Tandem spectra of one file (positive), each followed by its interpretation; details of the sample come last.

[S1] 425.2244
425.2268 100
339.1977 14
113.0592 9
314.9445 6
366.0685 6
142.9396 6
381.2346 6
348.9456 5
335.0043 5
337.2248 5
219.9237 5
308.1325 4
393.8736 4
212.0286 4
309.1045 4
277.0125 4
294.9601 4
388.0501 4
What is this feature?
Mass differences fit CO2 to 381.2346. Eluted at 4.9 min.

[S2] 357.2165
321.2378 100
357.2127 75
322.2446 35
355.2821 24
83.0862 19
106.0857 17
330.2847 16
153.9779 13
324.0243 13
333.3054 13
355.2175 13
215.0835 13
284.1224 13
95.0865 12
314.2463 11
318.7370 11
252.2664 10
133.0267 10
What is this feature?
By mass alone: 106.0857 C4H12NO2+, 95.0865 C7H11+, 83.0862 C6H11+. Eluted at 8.3 min.

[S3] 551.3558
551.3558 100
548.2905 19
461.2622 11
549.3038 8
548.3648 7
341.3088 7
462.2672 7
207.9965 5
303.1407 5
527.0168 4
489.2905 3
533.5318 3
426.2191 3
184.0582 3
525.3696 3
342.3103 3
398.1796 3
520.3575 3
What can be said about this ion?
Unassigned. Eluted at 8.1 min.

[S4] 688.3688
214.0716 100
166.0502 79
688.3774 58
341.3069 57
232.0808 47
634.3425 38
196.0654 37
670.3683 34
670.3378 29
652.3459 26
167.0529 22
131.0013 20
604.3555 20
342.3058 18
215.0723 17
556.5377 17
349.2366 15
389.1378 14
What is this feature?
Mass differences fit 2 H2O to 652.3459. Eluted at 7.8 min.

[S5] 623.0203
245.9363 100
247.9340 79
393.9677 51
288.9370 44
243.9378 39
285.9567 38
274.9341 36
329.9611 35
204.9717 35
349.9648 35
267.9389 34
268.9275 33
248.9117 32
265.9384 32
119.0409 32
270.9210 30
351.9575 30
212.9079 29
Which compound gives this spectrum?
Likely inorganic or metal-containing ion. Confidence 0.65. Eluted at 15.0 min.

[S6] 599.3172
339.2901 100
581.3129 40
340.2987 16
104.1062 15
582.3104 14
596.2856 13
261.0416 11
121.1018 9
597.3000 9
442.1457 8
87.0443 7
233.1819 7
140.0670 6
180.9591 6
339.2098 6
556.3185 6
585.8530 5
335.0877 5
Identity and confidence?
Probably LPI 18:1, C27H51O12P, as [M+H]+. A better scan would help confirm this. Confidence 0.70. Eluted at 7.3 min.
Fragment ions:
  339.2901 C21H39O3+
  121.1018 C9H13+
  87.0443 C4H7O2+

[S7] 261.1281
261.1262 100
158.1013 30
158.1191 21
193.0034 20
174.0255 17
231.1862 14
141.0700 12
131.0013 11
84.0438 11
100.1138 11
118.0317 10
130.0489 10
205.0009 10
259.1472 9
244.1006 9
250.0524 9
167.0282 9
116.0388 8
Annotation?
Mass differences fit NH3 to 244.1006. By mass alone: 141.0700 C11H9+. Eluted at 3.0 min.

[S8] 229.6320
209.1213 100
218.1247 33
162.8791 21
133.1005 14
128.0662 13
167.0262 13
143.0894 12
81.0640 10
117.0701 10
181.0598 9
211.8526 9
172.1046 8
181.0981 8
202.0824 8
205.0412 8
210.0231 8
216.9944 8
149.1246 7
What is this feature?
No annotation. Eluted at 8.7 min.

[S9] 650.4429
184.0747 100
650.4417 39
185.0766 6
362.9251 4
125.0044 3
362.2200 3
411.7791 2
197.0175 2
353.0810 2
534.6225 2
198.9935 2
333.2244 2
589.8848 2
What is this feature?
Best ion formula, uncertain: C33H65NO9P+. A better scan would help confirm this. Eluted at 8.8 min.

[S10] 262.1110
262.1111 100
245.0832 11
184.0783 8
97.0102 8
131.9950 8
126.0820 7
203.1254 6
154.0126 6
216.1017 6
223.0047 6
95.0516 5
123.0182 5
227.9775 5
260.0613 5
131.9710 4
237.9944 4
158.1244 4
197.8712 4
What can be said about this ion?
Mass differences fit NH3 to 245.0832. Ranked ion formulas (unconfirmed): C11H20NO4S+, score 0.09. Eluted at 2.3 min.

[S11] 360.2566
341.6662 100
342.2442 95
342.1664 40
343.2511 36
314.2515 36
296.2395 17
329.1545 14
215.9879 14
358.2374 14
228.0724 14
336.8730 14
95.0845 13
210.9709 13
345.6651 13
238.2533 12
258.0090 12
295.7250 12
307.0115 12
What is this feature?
Mass differences fit CH2O2 to 314.2515, CH2O2 + H2O to 296.2395. Eluted at 7.8 min.

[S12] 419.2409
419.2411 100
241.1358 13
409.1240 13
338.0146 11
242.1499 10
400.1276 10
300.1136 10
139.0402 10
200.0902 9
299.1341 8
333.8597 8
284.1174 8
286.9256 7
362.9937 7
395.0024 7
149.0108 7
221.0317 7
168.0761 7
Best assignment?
Composition C22H36NaO6+; not identified further. Another ion of the same compound would help confirm this. Eluted at 5.8 min.

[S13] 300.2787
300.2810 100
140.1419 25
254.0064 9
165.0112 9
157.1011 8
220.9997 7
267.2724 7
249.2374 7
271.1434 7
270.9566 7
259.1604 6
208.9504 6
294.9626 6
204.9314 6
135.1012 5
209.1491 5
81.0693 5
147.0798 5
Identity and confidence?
By mass alone: 81.0693 C6H9+. Eluted at 3.6 min.

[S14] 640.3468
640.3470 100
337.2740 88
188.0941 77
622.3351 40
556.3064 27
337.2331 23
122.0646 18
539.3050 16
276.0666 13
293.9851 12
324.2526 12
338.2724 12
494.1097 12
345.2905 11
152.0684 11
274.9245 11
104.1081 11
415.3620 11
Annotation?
Best ion formula, uncertain: C29H55NO12P+. Eluted at 6.7 min.

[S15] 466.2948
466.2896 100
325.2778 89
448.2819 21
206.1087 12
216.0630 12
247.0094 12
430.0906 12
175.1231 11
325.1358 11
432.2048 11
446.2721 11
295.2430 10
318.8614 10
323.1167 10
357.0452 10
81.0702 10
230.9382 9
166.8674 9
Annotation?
Mass differences fit H2O to 448.2819. By mass alone: 81.0702 C6H9+. Eluted at 7.0 min.

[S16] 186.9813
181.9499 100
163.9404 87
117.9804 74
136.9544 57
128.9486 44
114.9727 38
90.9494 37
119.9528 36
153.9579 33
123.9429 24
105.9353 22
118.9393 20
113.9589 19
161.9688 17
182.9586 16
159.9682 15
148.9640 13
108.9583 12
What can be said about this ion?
Likely inorganic or metal-containing ion. Confidence 0.65. Eluted at 15.0 min.

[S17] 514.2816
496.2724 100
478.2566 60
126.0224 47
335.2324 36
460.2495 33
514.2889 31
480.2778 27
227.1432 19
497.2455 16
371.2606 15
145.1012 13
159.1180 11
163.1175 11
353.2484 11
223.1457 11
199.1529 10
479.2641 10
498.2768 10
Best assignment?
Composition C26H44NO7S+; not identified further. A better scan would help confirm this. Confidence 0.94. Eluted at 3.7 min.
Fragment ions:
  514.2889 C26H44NO7S+ (precursor)
  496.2724 C26H42NO6S+ (loss of H2O)
  353.2484 C24H33O2+
  227.1432 C16H19O+
  199.1529 C12H23S+
  145.1012 C11H13+
  126.0224 C2H8NO3S+
Structure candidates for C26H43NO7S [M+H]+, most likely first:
  7-oxo-taurodeoxycholate, CC(CCC(=O)NCCS(=O)(=O)O)C1CCC2C3C(=O)CC4CC(O)CCC4(C)C3CC(O)C12C 17%
  CC(CCC(=O)NCCS(=O)(=O)O)C1CCC2C3C(O)CC4CC(O)CCC4(C)C3CC(=O)C12C 4%
  not listed 79%

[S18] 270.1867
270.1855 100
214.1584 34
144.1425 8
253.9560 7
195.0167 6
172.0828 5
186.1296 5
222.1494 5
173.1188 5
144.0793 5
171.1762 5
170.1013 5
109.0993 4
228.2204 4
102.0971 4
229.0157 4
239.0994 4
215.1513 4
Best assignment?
Composition C18H24NO+; not identified further. A better scan would help confirm this. Eluted at 7.9 min.

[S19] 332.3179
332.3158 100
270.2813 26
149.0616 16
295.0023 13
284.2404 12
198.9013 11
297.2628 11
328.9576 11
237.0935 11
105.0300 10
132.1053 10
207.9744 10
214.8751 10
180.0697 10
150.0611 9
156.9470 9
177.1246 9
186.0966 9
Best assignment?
Best ion formula, uncertain: C19H42NO3+. A better scan would help confirm this. Eluted at 5.9 min.

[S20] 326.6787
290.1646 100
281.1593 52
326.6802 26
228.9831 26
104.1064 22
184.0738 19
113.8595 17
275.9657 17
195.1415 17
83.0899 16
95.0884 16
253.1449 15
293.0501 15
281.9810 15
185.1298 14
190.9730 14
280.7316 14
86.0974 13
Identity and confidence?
By mass alone: 104.1064 C5H14NO+, 86.0974 C5H12N+. Possible markers: 104.1064 (choline). Eluted at 7.5 min.

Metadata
Species: Mus musculus
Instrument: maXis
Preparation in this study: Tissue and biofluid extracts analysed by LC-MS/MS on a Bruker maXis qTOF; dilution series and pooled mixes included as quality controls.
This injection: material: fetal intestine; treatment: poly I:C, no Streptococcus
Title: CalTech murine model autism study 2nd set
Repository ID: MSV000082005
